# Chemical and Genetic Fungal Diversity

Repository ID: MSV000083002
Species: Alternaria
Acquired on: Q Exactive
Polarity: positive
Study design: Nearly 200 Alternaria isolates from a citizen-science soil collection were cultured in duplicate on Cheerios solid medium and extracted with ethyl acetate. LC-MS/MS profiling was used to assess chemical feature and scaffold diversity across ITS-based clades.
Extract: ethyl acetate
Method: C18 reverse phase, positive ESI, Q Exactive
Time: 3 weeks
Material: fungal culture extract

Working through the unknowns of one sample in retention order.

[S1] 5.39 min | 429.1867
111.0049 <66> (C3H4NaO3+), 214.1068 <30>, 269.1892 <12> (C19H25O+), 271.1657 <13> (C16H24NaO2+), 289.1768 <24> (C16H26NaO3+), 323.1605 <151> (C19H24NaO3+), 324.1637 <19>, 411.2858 <16>, 412.2843 <17>, 429.1851 <999> (C22H30NaO7+ precursor)
ID: Likely formula C22H30O7 ([M+Na]+, ion C22H30NaO7+). Estimated probability 0.77.

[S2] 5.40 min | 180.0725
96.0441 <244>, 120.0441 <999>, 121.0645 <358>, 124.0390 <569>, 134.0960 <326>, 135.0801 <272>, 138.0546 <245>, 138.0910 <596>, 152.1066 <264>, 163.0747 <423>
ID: Small ions: 134.0960 C9H12N+, 96.0441 C5H6NO+.

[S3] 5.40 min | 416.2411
58.0652 <484> (C3H8N+), 74.0599 <409> (C3H8NO+), 102.0547 <411> (C4H8NO2+), 120.0652 <858> (C4H10NO3+), 134.0961 <401> (C9H12N+), 135.0437 <520> (C8H7O2+), 213.1631 <391> (C16H21+), 251.1788 <393> (C19H23+), 271.2049 <999> (C19H27O+), 398.2315 <252> (C24H32NO4+)
ID: Best ion formula, uncertain: C24H34NO5+. A better scan would help confirm this. Estimated probability 0.84.

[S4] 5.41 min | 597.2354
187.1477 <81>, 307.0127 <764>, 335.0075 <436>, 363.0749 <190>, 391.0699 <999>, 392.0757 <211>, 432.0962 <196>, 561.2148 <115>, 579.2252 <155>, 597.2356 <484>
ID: Neutral losses: H2O to 579.2252, 2 H2O to 561.2148. Tentative formulas, best first: C30H37N4O7S+ (score 0.20, explains 97%).

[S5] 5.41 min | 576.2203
280.0959 <252> (C17H14NO3+), 282.0751 <155> (C16H12NO4+), 306.0752 <64> (C18H12NO4+), 308.0908 <92> (C18H14NO4+), 324.0854 <999> (C18H14NO5+), 325.0887 <99>, 352.0803 <84> (C19H14NO6+), 540.2005 <76> (C32H30NO7+), 558.2099 <225> (C32H32NO8+), 576.2188 <457> (C32H34NO9+ precursor)
ID: Likely formula C32H33NO9 ([M+H]+, ion C32H34NO9+). Estimated probability 0.75.

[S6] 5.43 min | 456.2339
142.0471 <114> (C4H9NNaO3+), 210.0367 <21> (C7H9NNaO5+), 311.1973 <71> (C19H28NaO2+), 355.1866 <21> (C20H28NaO4+), 359.1442 <33> (C18H24NaO6+), 394.2360 <33>, 412.2069 <21> (C22H31NNaO5+), 416.1371 <21>, 438.2233 <83> (C24H33NNaO5+), 456.2344 <999> (C24H35NNaO6+ precursor)
ID: Likely formula C24H35NO6 ([M+Na]+, ion C24H35NNaO6+). A better scan would help confirm this. Estimated probability 0.87.

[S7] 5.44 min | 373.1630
81.0697 <141> (C6H9+), 93.0696 <97> (C7H9+), 149.1320 <999> (C11H17+), 151.0385 <113> (C8H7O3+), 223.0230 <709> (C10H7O6+), 272.1035 <109> (C16H16O4+•), 327.1579 <875> (C20H23O4+), 328.1611 <106>, 332.1843 <272>, 373.1628 <181> (C21H25O6+ precursor)
ID: Best ion formula, uncertain: C21H25O6+. A better scan would help confirm this. Estimated probability 0.73.

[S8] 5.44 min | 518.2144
351.1571 <103>, 351.6592 <212>, 360.6649 <127>, 383.1690 <117> (C20H26NNaO5+•), 428.2183 <108> (C26H31NNaO3+), 430.1976 <90> (C25H29NNaO4+), 456.2131 <225> (C27H31NNaO4+), 474.2236 <999> (C27H33NNaO5+), 475.2270 <132>, 518.2130 <700> (C28H33NNaO7+ precursor)
ID: Likely formula C28H33NO7 ([M+Na]+, ion C28H33NNaO7+). Likely class: Cytochalasans. Estimated probability 0.95.
Possible structures for C28H33NO7 [M+Na]+ (probability): Cytochalasine, CC1CC=CC2C3OC3(C)C(C)C3C(Cc4ccccc4)NC(=O)C23OC(=O)OC=CC(C)(O)C1=O, p=0.30; CC1=C2C(Cc3ccccc3)NC(=O)C23OC(=O)OC=CC(C)(O)C(=O)C(C)CC=CC3C(O)C1C, p=0.24; none of these, p=0.46

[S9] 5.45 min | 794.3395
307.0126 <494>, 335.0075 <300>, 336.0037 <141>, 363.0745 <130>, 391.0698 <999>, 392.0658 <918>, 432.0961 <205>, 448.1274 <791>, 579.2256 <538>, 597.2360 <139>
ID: Best ion formula, uncertain: C42H52NO14+. Another ion of the same compound would help confirm this.

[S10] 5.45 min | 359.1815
81.0696 <27> (C6H9+), 111.0049 <77> (C3H4NaO3+), 149.1320 <165> (C11H17+), 177.0878 <22> (C9H14NaO2+), 271.1662 <119> (C16H24NaO2+), 297.1815 <230> (C18H26NaO2+), 298.1853 <25>, 341.1710 <360> (C19H26NaO4+), 342.1743 <44>, 359.1815 <999> (C19H28NaO5+ precursor)
ID: Likely formula C19H28O5 ([M+Na]+, ion C19H28NaO5+). Estimated probability 0.79.

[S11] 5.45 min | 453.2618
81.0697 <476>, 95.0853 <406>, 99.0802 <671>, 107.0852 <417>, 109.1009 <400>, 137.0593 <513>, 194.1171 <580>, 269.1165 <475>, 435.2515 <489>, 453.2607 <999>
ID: Neutral losses: H2O to 435.2515. Small ions: 109.1009 C8H13+, 107.0852 C8H11+, 99.0802 C6H11O+, 95.0853 C7H11+, 81.0697 C6H9+. Tentative formulas, best first: C23H38ClN4O3+ (score 0.11, explains 100%).

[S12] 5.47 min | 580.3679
58.0653 <310> (C3H8N+), 100.1118 <211> (C6H14N+), 114.0546 <507> (C5H8NO2+), 143.0811 <286> (C6H11N2O2+), 194.1171 <999> (C11H16NO2+), 257.1488 <261> (C12H21N2O4+), 326.2063 <256> (C16H28N3O4+), 439.2900 <524> (C22H39N4O5+), 467.2846 <318> (C23H39N4O6+), 580.3685 <297> (C29H50N5O7+ precursor)
ID: [M+H]+ of C29H49N5O7; a weak lead is CCC(C)C1NC(=O)C2CCCN2C(=O)C(C(C)C)OC(=O)CCNC(=O)C(C)N(C)C(=O)C(C(C)C)N(C)C1=O or something close to it. Likely class: Peptidomimetics. Estimated probability 0.51.

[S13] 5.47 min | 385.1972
163.0360 <176> (C7H8NaO3+), 245.1504 <492> (C14H22NaO2+), 246.1539 <44>, 385.1970 <999> (C21H30NaO5+ precursor)
ID: Likely formula C21H30O5 ([M+Na]+, ion C21H30NaO5+). Estimated probability 0.72.
Possible structures for C21H30O5 [M+Na]+ (probability): Talarolutin A, CC1CC(=O)C2=C(O1)OC1(C)CCC3C(C)(C)C(O)CC(=O)C3(C)C1C2, p=0.06; CC1CC(=O)C2=C(O1)OC1(C)CCC3(O)C(C)(C)CCC(=O)C3(C)C1C2, p=0.04; none of these, p=0.90

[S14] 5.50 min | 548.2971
81.0696 <116> (C6H9+), 95.0853 <96> (C7H11+), 109.1009 <77> (C8H13+), 121.1006 <51> (C9H13+), 123.1165 <69> (C9H15+), 135.1162 <45> (C10H15+), 142.0260 <999> (C2H9NO4P+), 149.1321 <62> (C11H17+), 153.0541 <58> (C8H9O3+), 263.2361 <46> (C18H31O+)
ID: Tentatively AKML D, CC1CCCC=CCCCCCCCCC(O)C(O)C2OC2C(OP(=O)(O)OCCN)CC=CC(=O)O1 (C26H46NO9P, [M+H]+). Estimated probability 0.66.
Possible structures for C26H46NO9P [M+H]+ (probability): AKML D, CC1CCCC=CCCCCCCCCC(O)C(O)C2OC2C(OP(=O)(O)OCCN)CC=CC(=O)O1, p=0.66; none of these, p=0.34

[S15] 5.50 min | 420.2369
235.0593 <60> (C12H11O5+), 339.1579 <184> (C21H23O4+), 357.1684 <999> (C21H25O5+), 358.1718 <153>, 362.1039 <78>, 363.1104 <166>, 364.1143 <78>, 375.1787 <248> (C21H27O6+), 391.2292 <124>, 401.1926 <56>
ID: Likely formula C23H30O6 ([M+NH4]+, ion C23H34NO6+). Estimated probability 0.87.

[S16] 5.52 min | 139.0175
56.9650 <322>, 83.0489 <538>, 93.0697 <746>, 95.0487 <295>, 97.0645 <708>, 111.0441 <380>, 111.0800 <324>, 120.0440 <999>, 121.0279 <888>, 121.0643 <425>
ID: Likely calcium adduct ion: CaC4H7N2O+. A better scan would help confirm this. Estimated probability 0.77.

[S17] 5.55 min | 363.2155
81.0697 <369> (C6H9+), 95.0853 <348> (C7H11+), 123.0437 <868> (C7H7O2+), 223.1686 <550> (C14H23O2+), 309.1840 <366> (C21H25O2+), 322.1311 <435>, 327.1947 <573> (C21H27O3+), 331.1370 <939>, 345.2049 <891> (C21H29O4+), 363.2156 <999> (C21H31O5+ precursor)
ID: Likely formula C21H30O5 ([M+H]+, ion C21H31O5+). Likely class: Prenol lipids. Estimated probability 0.93.
Possible structures for C21H30O5 [M+H]+ (probability): Tricycloalternarene K, CC(CCCC(C)C1=CCC2(C)OC3=C(CC12)C(=O)CCC3O)C(=O)O, p=0.08; CC(CCCC(C)C1=CCC2(C)OC3=C(CC12)C(=O)C(O)CC3)C(=O)O, p=0.04; CC(C=O)=CCCC(C)C1=CCC(C)(O)C1CC1=C(O)CCC(O)C1=O, p=0.03; none of these, p=0.85

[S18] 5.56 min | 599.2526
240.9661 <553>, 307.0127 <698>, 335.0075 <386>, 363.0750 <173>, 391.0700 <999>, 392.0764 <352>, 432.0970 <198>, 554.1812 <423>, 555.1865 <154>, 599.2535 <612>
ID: Tentative formulas, best first: C30H39N4O7S+ (score 0.09, explains 89%).

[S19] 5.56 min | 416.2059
58.0652 <370> (C3H8N+), 119.0852 <872> (C9H11+), 120.0885 <106>, 134.0961 <242> (C9H12N+), 143.0810 <138>, 171.1487 <72>, 271.2049 <90> (C19H27O+), 312.1696 <158>, 354.2051 <138> (C22H28NO3+), 416.2043 <999> (C23H30NO6+ precursor)
ID: Likely formula C23H29NO6 ([M+H]+, ion C23H30NO6+). A better scan would help confirm this. Estimated probability 0.83.

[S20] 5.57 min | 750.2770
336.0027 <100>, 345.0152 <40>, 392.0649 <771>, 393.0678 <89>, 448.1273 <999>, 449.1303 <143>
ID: Tentative formulas, best first: C32H48NO19+ (score 0.09, explains 97%).

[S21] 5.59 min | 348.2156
81.0697 <43> (C6H9+), 109.1009 <43> (C8H13+), 123.0437 <41> (C7H7O2+), 163.1112 <43> (C11H15O+), 181.0490 <73> (C9H9O4+), 221.1161 <45> (C13H17O3+), 248.1035 <102> (C14H16O4+•), 303.1580 <999> (C18H23O4+), 304.1613 <120>
ID: Best ion formula, uncertain: C20H30NO4+. Estimated probability 0.59.

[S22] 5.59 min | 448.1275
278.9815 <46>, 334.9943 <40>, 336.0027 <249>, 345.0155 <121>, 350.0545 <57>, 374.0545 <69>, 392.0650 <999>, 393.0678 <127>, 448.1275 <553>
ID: Reads as metal adduct ion. Estimated probability 0.50.

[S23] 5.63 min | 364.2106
246.0877 <45>, 257.1529 <43> (C17H21O2+), 301.1423 <208> (C18H21O4+), 319.1528 <999> (C18H23O5+), 320.1561 <116>
ID: Best ion formula, uncertain: C20H30NO5+. Estimated probability 0.63.

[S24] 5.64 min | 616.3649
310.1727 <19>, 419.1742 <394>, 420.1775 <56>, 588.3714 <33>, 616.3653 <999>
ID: Best ion formula, uncertain: C30H51N5NaO7+.

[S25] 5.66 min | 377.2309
74.0962 <999>, 95.0489 <613> (C6H7O+), 123.0437 <930> (C7H7O2+), 155.0698 <398> (C8H11O3+), 205.1582 <317> (C14H21O+), 223.1684 <425> (C14H23O2+), 309.1838 <381> (C21H25O2+), 327.1943 <346> (C21H27O3+), 359.2205 <416> (C22H31O4+), 377.2312 <645> (C22H33O5+ precursor)
ID: Likely formula C22H32O5 ([M+H]+, ion C22H33O5+). Likely class: Prenol lipids. Estimated probability 0.89.

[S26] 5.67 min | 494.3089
135.0801 <445> (C9H11O+), 173.0957 <142> (C12H13O+), 209.1167 <999> (C12H17O3+), 210.1201 <67>, 309.2049 <42> (C18H29O4+)
ID: [M+NH4]+ of C27H40O7, probably CCCCOCCOCC(O)COc1ccc(C(C)(C)c2ccc(OCC(O)CO)cc2)cc1. Likely class: Benzene and substituted derivatives. Estimated probability 0.78.
Possible structures for C27H40O7 [M+NH4]+ (probability): CCCCOCCOCC(O)COc1ccc(C(C)(C)c2ccc(OCC(O)CO)cc2)cc1, p=0.78; none of these, p=0.22

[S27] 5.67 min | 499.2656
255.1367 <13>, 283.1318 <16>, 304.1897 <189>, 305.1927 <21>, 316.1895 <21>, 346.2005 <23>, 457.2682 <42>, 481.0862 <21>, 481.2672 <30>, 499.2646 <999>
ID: Best ion formula, uncertain: C27H40NaO7+. A better scan would help confirm this.

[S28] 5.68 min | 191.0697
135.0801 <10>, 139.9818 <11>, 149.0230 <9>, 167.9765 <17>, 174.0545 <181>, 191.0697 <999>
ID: Best ion formula, uncertain: C11H11O3+. A better scan would help confirm this.

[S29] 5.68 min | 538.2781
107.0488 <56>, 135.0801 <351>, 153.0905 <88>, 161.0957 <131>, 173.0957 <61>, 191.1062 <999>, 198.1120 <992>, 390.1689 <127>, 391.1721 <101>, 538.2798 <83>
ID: Small ions: 135.0801 C9H11O+, 107.0488 C7H7O+.

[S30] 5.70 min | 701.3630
177.0518 <222> (C8H10NaO3+), 229.1557 <71> (C14H22NaO+), 245.1506 <243> (C14H22NaO2+), 325.1400 <43> (C18H22NaO4+), 341.1348 <41> (C18H22NaO5+), 383.2180 <175> (C22H32NaO4+), 399.2129 <999> (C22H32NaO5+), 400.2164 <116>
ID: Best ion formula, uncertain: C40H54NaO9+. Another ion of the same compound would help confirm this. Estimated probability 0.55.
